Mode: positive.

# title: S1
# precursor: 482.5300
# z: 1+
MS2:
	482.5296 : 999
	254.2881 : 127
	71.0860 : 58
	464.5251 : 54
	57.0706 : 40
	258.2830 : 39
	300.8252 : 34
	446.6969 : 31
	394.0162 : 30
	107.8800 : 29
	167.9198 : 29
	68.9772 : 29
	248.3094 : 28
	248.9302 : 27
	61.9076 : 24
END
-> By mass alone: 71.0860 C5H11+, 57.0706 C4H9+. Retention 6.1 min.

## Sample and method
Sample origin: Homo sapiens
Instrument: Q Exactive
Preparation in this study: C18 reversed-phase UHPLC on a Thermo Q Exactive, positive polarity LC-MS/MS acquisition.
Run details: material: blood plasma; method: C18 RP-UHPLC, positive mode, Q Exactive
Project: ONR HumanStudy
MassIVE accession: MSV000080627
